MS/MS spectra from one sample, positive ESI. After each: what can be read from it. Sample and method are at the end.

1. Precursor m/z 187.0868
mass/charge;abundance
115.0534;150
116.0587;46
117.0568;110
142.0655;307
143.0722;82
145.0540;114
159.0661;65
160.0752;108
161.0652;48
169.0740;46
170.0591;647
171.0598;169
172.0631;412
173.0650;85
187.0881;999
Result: The ion is C11H11N2O+. Another ion of the same compound would help confirm this. Retention 67 s.

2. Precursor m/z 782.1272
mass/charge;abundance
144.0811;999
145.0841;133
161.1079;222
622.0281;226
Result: Fragments with one fitting formula: 161.1079 C10H13N2+, 144.0811 C10H10N+. Formula: undetermined. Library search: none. Retention 75 s.

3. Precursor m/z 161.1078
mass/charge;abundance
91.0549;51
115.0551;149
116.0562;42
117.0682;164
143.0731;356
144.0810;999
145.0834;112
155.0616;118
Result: Likely Tryptamine, NCCc1c[nH]c2ccccc12 (C10H12N2, [M+H]+). Estimated probability 0.83. Retention 76 s.
Peak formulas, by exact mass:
144.0810 = C10H10N+ loss of NH3
143.0731 = C10H9N+•
115.0551 = C9H7+ loss of CH6N2
91.0549 = C7H7+ loss of C3H6N2
Candidates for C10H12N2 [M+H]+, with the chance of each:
Tryptamine, NCCc1c[nH]c2ccccc12 (83%)
not listed (17%)

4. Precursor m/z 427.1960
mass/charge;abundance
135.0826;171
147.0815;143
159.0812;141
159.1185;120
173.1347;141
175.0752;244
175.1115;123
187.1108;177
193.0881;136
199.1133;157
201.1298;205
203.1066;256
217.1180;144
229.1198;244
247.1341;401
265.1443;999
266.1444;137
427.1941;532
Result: Mass differences fit C6H10O5 to 265.1443, C6H12O6 to 247.1341. Formula: undetermined. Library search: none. Retention 118 s.

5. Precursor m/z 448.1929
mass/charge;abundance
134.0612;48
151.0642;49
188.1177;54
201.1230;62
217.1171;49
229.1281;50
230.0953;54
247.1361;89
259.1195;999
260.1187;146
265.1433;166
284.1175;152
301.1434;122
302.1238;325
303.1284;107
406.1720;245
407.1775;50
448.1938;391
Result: [M+H]+ of C19H25N7O6; best candidate, uncertain: NC1=NC2NCC(CNc3ccc(C(=O)NC(CCC(=O)O)C(=O)O)cc3)NC2C(=O)N1. Estimated probability 0.58. Retention 124 s.
Peak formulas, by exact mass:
448.1938 = C19H26N7O6+ (precursor)
406.1720 = C18H24N5O6+ loss of CH2N2
302.1238 = C11H18N4O6+•
284.1175 = C16H16N2O3+•
260.1187 = C17H14N3+
134.0612 = C8H8NO+
Candidates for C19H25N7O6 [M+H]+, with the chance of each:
NC1=NC2NCC(CNc3ccc(C(=O)NC(CCC(=O)O)C(=O)O)cc3)NC2C(=O)N1 (58%)
not listed (42%)

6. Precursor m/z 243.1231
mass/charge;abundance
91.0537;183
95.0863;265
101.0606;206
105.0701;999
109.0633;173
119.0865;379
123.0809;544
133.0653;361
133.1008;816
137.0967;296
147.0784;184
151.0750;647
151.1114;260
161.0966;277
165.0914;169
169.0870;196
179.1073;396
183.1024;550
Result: Likely formula C12H18O5 ([M+H]+, ion C12H19O5+). Estimated probability 0.88. Retention 160 s.
Peak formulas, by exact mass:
183.1024 = C10H15O3+ loss of C2H4O2
179.1073 = C11H15O2+ loss of CH2O2 + H2O
169.0870 = C9H13O3+ loss of C3H6O2
165.0914 = C10H13O2+ loss of C2H6O3
161.0966 = C11H13O+ loss of CH6O4
151.1114 = C10H15O+ loss of C2H4O4
151.0750 = C9H11O2+ loss of C3H8O3
137.0967 = C9H13O+
133.1008 = C10H13+
133.0653 = C9H9O+
123.0809 = C8H11O+
119.0865 = C9H11+
105.0701 = C8H9+
101.0606 = C5H9O2+
95.0863 = C7H11+
91.0537 = C7H7+

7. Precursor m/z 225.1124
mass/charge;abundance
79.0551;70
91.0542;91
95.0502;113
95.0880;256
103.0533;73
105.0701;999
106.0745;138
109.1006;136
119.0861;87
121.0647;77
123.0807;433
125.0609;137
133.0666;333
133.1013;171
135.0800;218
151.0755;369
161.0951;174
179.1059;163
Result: Likely formula C12H16O4 ([M+H]+, ion C12H17O4+). Estimated probability 0.80. Retention 160 s.
Peak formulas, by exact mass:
151.0755 = C9H11O2+ loss of C3H6O2
135.0800 = C9H11O+ loss of C3H6O3
133.1013 = C10H13+ loss of C2H4O4
125.0609 = C7H9O2+
123.0807 = C8H11O+
121.0647 = C8H9O+
119.0861 = C9H11+
109.1006 = C8H13+
105.0701 = C8H9+
95.0502 = C6H7O+
91.0542 = C7H7+
79.0551 = C6H7+

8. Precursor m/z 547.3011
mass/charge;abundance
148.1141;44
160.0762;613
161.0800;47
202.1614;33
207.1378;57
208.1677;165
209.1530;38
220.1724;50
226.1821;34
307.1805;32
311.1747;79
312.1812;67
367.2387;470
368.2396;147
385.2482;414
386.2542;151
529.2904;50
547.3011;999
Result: Mass differences fit C6H10O5 to 385.2482, C6H12O6 to 367.2387. Formula: undetermined. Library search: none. Retention 175 s.

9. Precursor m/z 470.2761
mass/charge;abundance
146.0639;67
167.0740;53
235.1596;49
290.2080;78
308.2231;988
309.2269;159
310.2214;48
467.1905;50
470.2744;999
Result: Likely formula C24H39NO8 ([M+H]+, ion C24H40NO8+). Estimated probability 0.77. Retention 177 s.
Peak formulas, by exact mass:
470.2744 = C24H40NO8+ (precursor)
308.2231 = C18H30NO3+

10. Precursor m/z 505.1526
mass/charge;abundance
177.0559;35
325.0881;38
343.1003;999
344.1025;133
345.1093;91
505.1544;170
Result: Mass differences fit C6H10O5 to 343.1003. Formula candidates: C23H30NaO9S+ 0.12. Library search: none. Retention 179 s.

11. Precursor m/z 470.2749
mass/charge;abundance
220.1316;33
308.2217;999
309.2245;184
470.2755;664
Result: Likely formula C24H39NO8 ([M+H]+, ion C24H40NO8+). Estimated probability 0.78. Retention 182 s.
Peak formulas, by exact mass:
470.2755 = C24H40NO8+ (precursor)
308.2217 = C18H30NO3+

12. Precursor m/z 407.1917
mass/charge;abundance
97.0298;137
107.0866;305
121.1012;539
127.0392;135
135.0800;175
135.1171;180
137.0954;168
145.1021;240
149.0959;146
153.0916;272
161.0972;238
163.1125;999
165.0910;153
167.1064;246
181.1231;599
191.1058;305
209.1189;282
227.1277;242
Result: Likely formula C18H30O10 ([M+H]+, ion C18H31O10+). Estimated probability 0.82. Retention 200 s.
Peak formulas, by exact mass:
227.1277 = C12H19O4+
209.1189 = C12H17O3+
181.1231 = C11H17O2+
167.1064 = C10H15O2+
165.0910 = C10H13O2+
163.1125 = C11H15O+
161.0972 = C11H13O+
153.0916 = C9H13O2+
149.0959 = C10H13O+
145.1021 = C11H13+
135.1171 = C10H15+
135.0800 = C9H11O+
127.0392 = C6H7O3+
121.1012 = C9H13+
107.0866 = C8H11+

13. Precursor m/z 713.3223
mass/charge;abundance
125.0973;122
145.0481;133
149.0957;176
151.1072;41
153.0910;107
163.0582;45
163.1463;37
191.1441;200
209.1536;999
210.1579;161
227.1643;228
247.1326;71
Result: Ion formula probably C31H53O18+. Estimated probability 0.77. Retention 205 s.
Peak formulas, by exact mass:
247.1326 = C15H19O3+
227.1643 = C13H23O3+
209.1536 = C13H21O2+
191.1441 = C13H19O+
153.0910 = C9H13O2+
149.0957 = C10H13O+
125.0973 = C8H13O+

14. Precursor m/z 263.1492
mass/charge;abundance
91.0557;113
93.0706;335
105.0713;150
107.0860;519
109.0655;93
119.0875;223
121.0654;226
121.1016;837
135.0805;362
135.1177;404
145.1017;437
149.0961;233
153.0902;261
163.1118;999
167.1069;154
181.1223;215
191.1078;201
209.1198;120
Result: Formula candidates: C12H23O6+ 0.69. The first would be C12H22O6 as [M+H]+. If C12H23O6+: peaks explained: 191.1078 C12H15O2+, 181.1223 C11H17O2+, 167.1069 C10H15O2+, 163.1118 C11H15O+, 149.0961 C10H13O+, 145.1017 C11H13+, 135.1177 C10H15+, 135.0805 C9H11O+, 121.1016 C9H13+, 121.0654 C8H9O+, 109.0655 C7H9O+, 107.0860 C8H11+, 93.0706 C7H9+. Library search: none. Retention 207 s.

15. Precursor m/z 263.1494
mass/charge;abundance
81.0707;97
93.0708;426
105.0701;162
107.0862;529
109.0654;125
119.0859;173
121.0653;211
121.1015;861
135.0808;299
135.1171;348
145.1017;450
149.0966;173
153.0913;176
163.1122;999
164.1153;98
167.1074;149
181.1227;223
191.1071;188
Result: Formula candidates: C12H23O6+ 0.89. The first would be C12H22O6 as [M+H]+. If C12H23O6+: main product ions: 191.1071 C12H15O2+, 181.1227 C11H17O2+, 167.1074 C10H15O2+, 163.1122 C11H15O+, 153.0913 C9H13O2+, 149.0966 C10H13O+, 145.1017 C11H13+, 135.1171 C10H15+, 135.0808 C9H11O+, 121.1015 C9H13+, 121.0653 C8H9O+, 119.0859 C9H11+, 109.0654 C7H9O+, 107.0862 C8H11+, 105.0701 C8H9+, 93.0708 C7H9+, 81.0707 C6H9+. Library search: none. Retention 210 s.

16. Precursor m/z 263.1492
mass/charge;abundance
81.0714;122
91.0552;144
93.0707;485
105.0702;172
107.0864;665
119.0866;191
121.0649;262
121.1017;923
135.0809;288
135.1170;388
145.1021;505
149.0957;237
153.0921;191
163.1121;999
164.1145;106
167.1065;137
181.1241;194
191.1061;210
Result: Formula candidates: C12H23O6+ 0.80. The first would be C12H22O6 as [M+H]+. If C12H23O6+: fragment formulas: 167.1065 C10H15O2+, 163.1121 C11H15O+, 153.0921 C9H13O2+, 149.0957 C10H13O+, 145.1021 C11H13+, 135.1170 C10H15+, 135.0809 C9H11O+, 121.1017 C9H13+, 121.0649 C8H9O+, 119.0866 C9H11+, 107.0864 C8H11+, 105.0702 C8H9+, 93.0707 C7H9+, 91.0552 C7H7+. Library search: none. Retention 212 s.

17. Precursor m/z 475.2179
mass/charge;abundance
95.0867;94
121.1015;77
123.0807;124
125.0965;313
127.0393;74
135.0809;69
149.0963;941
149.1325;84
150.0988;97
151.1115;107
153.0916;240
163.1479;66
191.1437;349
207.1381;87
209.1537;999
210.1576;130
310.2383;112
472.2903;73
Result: Likely formula C22H34O11 ([M+H]+, ion C22H35O11+). Estimated probability 0.80. Retention 218 s.
Peak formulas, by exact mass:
209.1537 = C13H21O2+
207.1381 = C13H19O2+
191.1437 = C13H19O+
163.1479 = C12H19+
153.0916 = C9H13O2+
151.1115 = C10H15O+
149.1325 = C11H17+
149.0963 = C10H13O+
135.0809 = C9H11O+
127.0393 = C6H7O3+
125.0965 = C8H13O+
123.0807 = C8H11O+
121.1015 = C9H13+
95.0867 = C7H11+

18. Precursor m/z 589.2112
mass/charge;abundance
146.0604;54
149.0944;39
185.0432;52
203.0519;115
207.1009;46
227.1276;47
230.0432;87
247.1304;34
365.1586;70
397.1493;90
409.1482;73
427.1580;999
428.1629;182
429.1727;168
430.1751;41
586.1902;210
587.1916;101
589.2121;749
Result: Likely formula C24H38O15 ([M+Na]+, ion C24H38NaO15+). Estimated probability 0.72. Retention 218 s.
Peak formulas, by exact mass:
589.2121 = C24H38NaO15+ (precursor)
429.1727 = C18H30NaO10+
427.1580 = C18H28NaO10+
409.1482 = C18H26NaO9+
365.1586 = C17H26NaO7+
227.1276 = C12H19O4+
207.1009 = C10H16NaO3+
185.0432 = C6H10NaO5+
Candidates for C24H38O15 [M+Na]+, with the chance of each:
CC(=CC=CCC(C)C(O)CC(=O)O)C(=O)OCC1OC(OC2(CO)OC(CO)C(O)C2O)C(O)C(O)C1O (13%)
not listed (87%)

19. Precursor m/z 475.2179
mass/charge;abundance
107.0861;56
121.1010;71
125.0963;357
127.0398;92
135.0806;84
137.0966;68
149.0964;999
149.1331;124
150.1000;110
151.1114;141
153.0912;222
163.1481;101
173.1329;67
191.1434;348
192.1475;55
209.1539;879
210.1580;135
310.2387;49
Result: Likely formula C22H34O11 ([M+H]+, ion C22H35O11+). Estimated probability 0.81. Retention 220 s.
Peak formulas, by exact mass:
209.1539 = C13H21O2+
191.1434 = C13H19O+
173.1329 = C13H17+
163.1481 = C12H19+
153.0912 = C9H13O2+
151.1114 = C10H15O+
149.1331 = C11H17+
149.0964 = C10H13O+
137.0966 = C9H13O+
135.0806 = C9H11O+
127.0398 = C6H7O3+
125.0963 = C8H13O+
121.1010 = C9H13+
107.0861 = C8H11+

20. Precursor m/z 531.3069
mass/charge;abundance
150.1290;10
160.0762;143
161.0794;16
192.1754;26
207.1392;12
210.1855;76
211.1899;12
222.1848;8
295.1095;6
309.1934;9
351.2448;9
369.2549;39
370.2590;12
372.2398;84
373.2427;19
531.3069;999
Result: Mass differences fit C6H10O5 to 369.2549. Fragments with one fitting formula: 150.1290 C10H16N+. Formula: undetermined. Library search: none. Retention 220 s.

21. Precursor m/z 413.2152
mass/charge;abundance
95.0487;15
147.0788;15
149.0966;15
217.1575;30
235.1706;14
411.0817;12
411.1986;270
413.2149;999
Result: Fragments with one fitting formula: 149.0966 C10H13O+. Formula candidates: C19H34NaO8+ 0.43. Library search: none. Retention 222 s.

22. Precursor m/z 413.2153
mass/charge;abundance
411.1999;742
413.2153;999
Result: The ion is C19H34NaO8+. Another ion of the same compound would help confirm this. Retention 233 s.

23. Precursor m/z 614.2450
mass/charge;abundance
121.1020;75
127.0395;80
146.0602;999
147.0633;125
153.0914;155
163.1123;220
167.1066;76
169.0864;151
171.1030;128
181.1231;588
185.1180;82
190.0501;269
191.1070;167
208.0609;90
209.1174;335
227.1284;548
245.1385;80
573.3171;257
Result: Ion formula probably C28H40NO14+. Estimated probability 0.79. Retention 234 s.
Peak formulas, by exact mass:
245.1385 = C12H21O5+
227.1284 = C12H19O4+
209.1174 = C12H17O3+
208.0609 = C10H10NO4+
191.1070 = C12H15O2+
190.0501 = C10H8NO3+
185.1180 = C10H17O3+
181.1231 = C11H17O2+
171.1030 = C9H15O3+
169.0864 = C9H13O3+
167.1066 = C10H15O2+
163.1123 = C11H15O+
153.0914 = C9H13O2+
146.0602 = C9H8NO+
127.0395 = C6H7O3+
121.1020 = C9H13+

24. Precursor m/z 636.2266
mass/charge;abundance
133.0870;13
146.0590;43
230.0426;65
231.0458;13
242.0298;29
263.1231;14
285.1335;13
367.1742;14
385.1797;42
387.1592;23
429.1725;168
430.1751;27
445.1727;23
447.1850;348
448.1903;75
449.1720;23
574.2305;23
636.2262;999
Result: Ion formula probably C28H39NNaO14+. Another ion of the same compound would help confirm this. Estimated probability 0.74. Retention 238 s.
Peak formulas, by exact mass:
636.2262 = C28H39NNaO14+ (precursor)
574.2305 = C27H37NNaO11+ loss of CH2O3
447.1850 = C18H32NaO11+
445.1727 = C20H29O11+
429.1725 = C27H25O5+
387.1592 = C25H23O4+
385.1797 = C26H25O3+
242.0298 = C9H8NO7+
230.0426 = C10H9NNaO4+
146.0590 = C7H9NNaO+

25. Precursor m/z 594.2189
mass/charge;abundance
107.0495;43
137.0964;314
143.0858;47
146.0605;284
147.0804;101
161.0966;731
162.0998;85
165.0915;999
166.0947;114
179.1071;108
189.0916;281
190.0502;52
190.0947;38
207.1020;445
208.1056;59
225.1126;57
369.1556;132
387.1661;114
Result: Likely CC(=CC=CCC(C)C(O)CC(=O)O)C(=O)OCC1OC(OC2(C(=O)O)CC(=O)Nc3ccccc32)C(O)C(O)C1O or a close isomer (C28H35NO13, [M+H]+). Estimated probability 0.74. Retention 242 s.
Peak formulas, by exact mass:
387.1661 = C18H27O9+
369.1556 = C18H25O8+
225.1126 = C12H17O4+
207.1020 = C12H15O3+
190.0502 = C10H8NO3+
189.0916 = C12H13O2+
179.1071 = C11H15O2+
165.0915 = C10H13O2+
161.0966 = C11H13O+
147.0804 = C10H11O+
146.0605 = C9H8NO+
143.0858 = C11H11+
137.0964 = C9H13O+
107.0495 = C7H7O+
Candidates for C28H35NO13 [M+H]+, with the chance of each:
CC(=CC=CCC(C)C(O)CC(=O)O)C(=O)OCC1OC(OC2(C(=O)O)CC(=O)Nc3ccccc32)C(O)C(O)C1O (74%)
not listed (26%)

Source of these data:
Source given for the study: food metagenome
Acquired on: maXis
Food category: food_source_plant
Extract: ethanol-water (19:1)
Method: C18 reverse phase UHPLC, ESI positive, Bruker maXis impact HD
Material: Walnuts
Setting: solid material, frozen
Title: GFOP - Food - Beverage - Data set 1
Tags: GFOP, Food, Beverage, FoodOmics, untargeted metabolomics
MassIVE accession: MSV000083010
